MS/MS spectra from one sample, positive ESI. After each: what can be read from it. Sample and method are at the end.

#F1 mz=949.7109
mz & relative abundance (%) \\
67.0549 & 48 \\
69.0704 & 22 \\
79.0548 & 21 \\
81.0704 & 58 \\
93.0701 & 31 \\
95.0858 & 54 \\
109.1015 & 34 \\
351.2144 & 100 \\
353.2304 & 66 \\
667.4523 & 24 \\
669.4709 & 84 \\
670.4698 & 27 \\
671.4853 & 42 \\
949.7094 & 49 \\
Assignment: Small ions: 109.1015 C8H13+, 95.0858 C7H11+, 93.0701 C7H9+, 81.0704 C6H9+, 79.0548 C6H7+, 69.0704 C5H9+, 67.0549 C5H7+. RT = 10.6 min

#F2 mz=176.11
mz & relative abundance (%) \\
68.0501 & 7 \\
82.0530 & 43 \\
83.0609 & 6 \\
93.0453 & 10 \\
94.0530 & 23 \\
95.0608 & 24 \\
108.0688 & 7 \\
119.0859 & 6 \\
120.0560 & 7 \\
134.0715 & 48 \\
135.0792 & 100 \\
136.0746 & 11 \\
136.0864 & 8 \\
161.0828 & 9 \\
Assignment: No annotation. RT = 10.7 min

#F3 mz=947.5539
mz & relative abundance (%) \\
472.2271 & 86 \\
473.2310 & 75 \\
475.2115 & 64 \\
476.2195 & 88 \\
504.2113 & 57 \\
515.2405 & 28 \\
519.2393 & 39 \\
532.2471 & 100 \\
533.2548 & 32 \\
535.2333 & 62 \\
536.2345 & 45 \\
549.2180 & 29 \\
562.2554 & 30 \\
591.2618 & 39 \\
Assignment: Not annotated. RT = 10.7 min

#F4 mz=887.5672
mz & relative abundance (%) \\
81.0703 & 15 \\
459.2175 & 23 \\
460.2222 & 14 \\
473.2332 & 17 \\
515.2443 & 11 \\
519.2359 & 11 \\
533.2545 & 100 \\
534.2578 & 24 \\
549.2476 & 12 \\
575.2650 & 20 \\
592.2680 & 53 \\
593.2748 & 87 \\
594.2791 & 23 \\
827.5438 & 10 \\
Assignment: Small ions: 81.0703 C6H9+. RT = 10.7 min

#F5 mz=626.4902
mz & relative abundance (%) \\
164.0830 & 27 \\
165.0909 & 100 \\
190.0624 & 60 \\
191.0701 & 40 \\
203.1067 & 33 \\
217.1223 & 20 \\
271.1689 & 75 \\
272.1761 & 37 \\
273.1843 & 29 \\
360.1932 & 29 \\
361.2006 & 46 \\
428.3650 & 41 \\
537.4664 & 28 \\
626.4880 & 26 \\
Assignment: No annotation. RT = 10.8 min

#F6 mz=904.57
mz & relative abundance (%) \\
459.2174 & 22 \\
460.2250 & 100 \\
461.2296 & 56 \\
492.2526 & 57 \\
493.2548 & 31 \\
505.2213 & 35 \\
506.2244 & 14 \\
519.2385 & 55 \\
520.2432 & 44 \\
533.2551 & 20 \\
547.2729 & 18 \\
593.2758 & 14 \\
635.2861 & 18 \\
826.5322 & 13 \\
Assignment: Likely formula C55H74N4O7 ([M+H]+, ion C55H75N4O7+). The selected precursor is its M+1 isotope peak. (p = 0.77). RT = 10.8 min

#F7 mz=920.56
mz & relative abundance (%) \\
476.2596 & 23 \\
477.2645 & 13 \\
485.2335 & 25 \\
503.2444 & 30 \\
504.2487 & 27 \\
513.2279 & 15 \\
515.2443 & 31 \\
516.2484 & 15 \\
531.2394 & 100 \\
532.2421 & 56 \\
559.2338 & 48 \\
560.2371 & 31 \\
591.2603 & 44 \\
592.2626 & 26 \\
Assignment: Likely formula C55H74N4O8 ([M+H]+, ion C55H75N4O8+). The selected precursor is its M+1 isotope peak. (p = 0.77). RT = 10.8 min

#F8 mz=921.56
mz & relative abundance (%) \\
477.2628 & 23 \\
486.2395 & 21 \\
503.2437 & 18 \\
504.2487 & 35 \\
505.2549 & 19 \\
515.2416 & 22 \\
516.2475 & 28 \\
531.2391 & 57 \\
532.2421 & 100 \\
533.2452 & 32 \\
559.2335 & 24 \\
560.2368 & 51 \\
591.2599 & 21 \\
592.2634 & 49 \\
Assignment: Tentative composition C55H75N4O8+. The selected precursor is its M+2 isotope peak. (p = 0.55). RT = 10.8 min

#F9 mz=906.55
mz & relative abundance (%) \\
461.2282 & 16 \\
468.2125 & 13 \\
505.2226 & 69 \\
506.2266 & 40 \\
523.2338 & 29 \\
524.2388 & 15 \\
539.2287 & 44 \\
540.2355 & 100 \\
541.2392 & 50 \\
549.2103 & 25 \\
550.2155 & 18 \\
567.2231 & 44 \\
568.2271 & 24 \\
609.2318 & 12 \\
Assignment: Unassigned. RT = 10.8 min

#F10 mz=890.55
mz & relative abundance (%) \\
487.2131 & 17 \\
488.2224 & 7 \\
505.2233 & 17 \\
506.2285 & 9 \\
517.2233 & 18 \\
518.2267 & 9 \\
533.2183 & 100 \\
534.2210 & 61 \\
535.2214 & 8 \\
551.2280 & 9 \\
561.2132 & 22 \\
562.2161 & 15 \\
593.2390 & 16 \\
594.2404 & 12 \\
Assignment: Likely formula C54H72N4O7 ([M+H]+, ion C54H73N4O7+). The selected precursor is its M+1 isotope peak. (p = 0.83). RT = 10.8 min

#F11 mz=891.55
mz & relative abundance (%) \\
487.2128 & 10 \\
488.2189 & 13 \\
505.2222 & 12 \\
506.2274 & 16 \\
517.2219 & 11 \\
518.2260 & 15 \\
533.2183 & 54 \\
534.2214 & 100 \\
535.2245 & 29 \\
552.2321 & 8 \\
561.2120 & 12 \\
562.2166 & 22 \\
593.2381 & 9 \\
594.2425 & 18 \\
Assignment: Tentative composition C54H73N4O7+. The selected precursor is its M+2 isotope peak. RT = 10.8 min

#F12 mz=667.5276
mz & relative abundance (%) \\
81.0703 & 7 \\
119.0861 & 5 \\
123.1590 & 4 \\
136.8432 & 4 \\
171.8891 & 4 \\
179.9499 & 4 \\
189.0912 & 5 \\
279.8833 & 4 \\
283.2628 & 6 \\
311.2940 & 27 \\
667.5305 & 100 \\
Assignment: Small ions: 119.0861 C9H11+, 81.0703 C6H9+. RT = 10.8 min

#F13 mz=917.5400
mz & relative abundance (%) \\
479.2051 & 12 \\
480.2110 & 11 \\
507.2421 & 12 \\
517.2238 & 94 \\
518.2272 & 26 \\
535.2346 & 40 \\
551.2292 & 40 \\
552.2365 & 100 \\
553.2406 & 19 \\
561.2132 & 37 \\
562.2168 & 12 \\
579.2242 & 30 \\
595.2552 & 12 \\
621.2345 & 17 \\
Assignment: Not annotated. RT = 10.9 min

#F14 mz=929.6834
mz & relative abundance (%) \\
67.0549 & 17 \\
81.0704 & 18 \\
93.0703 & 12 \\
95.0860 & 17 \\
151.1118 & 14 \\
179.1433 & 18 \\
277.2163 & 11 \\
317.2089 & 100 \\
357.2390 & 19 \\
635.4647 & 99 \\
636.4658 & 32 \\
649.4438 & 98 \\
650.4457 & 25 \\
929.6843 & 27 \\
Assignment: Small ions: 151.1118 C10H15O+, 95.0860 C7H11+, 93.0703 C7H9+, 81.0704 C6H9+, 67.0549 C5H7+. RT = 10.9 min

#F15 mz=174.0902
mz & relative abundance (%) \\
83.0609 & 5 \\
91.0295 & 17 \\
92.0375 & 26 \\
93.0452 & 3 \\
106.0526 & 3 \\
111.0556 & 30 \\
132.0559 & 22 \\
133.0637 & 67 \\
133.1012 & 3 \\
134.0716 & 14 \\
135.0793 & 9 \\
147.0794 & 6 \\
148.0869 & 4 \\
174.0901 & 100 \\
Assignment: Small ions: 134.0716 C7H8N3+, 132.0559 C7H6N3+. RT = 10.9 min

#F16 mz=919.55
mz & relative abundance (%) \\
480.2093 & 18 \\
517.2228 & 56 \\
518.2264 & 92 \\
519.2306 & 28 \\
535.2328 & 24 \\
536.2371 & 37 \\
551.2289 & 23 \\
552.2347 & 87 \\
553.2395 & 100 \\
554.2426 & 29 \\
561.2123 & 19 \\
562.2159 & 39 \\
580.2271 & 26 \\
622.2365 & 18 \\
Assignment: Tentative composition C55H73N4O8+. The selected precursor is its M+2 isotope peak. (p = 0.71). RT = 10.9 min

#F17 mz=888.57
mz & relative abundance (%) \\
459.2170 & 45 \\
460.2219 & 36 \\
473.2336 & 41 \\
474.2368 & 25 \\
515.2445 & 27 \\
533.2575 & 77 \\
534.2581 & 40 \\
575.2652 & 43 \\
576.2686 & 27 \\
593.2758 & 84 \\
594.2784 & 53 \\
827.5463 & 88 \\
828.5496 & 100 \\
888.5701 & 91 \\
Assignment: Likely formula C55H74N4O6 ([M+H]+, ion C55H75N4O6+). The selected precursor is its M+1 isotope peak. (p = 0.84). RT = 10.9 min

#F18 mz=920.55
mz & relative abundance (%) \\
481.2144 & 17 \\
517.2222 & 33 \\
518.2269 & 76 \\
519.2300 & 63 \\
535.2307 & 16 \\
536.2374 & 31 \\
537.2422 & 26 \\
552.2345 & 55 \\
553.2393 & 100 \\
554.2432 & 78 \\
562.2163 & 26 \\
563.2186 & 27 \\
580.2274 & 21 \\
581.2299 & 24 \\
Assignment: No annotation. RT = 10.9 min

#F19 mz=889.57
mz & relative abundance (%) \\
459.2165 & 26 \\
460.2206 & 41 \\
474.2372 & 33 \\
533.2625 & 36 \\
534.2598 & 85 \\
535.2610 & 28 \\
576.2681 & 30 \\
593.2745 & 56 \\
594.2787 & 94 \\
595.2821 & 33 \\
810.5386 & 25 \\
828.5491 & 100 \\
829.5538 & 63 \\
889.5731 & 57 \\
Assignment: Tentative composition C55H75N4O6+. The selected precursor is its M+2 isotope peak. (p = 0.61). RT = 11.0 min

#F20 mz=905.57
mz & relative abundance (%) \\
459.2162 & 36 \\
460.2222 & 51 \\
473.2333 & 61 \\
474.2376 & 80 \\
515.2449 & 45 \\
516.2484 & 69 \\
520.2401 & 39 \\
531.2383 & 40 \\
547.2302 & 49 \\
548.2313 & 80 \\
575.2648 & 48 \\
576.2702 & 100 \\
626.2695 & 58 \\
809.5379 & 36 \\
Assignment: Likely formula C55H74N4O7 ([M+H]+, ion C55H75N4O7+). The selected precursor is its M+2 isotope peak. (p = 0.75). RT = 11.0 min

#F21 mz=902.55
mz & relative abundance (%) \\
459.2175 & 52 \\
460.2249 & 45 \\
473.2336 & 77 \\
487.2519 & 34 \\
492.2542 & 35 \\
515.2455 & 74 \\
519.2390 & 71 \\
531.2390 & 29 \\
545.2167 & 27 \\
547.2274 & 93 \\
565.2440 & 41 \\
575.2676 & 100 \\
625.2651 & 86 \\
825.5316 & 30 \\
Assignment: Tentative composition C55H73N4O7+. The selected precursor is its M+1 isotope peak. (p = 0.73). RT = 11.0 min

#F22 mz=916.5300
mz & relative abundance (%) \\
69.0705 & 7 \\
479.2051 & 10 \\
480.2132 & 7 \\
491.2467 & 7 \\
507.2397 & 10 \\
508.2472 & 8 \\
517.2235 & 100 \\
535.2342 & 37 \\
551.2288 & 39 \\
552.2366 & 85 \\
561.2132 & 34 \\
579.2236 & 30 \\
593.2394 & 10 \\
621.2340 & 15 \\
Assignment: Small ions: 69.0705 C5H9+. RT = 11.0 min

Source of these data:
Organism or sample type: Euphorbiaceae
Mass spectrometer: Q-Exactive Plus
Study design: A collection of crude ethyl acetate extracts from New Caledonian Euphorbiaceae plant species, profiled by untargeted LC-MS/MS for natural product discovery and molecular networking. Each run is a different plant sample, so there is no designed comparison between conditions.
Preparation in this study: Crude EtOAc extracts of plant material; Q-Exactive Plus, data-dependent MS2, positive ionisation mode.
Method: Q-Exactive Plus, ddMS2, positive mode
Extract: ethyl acetate
Setting: New Caledonia
Material: plant crude extract
Dataset: New Caledonian Euphorbiaceae part1
Repository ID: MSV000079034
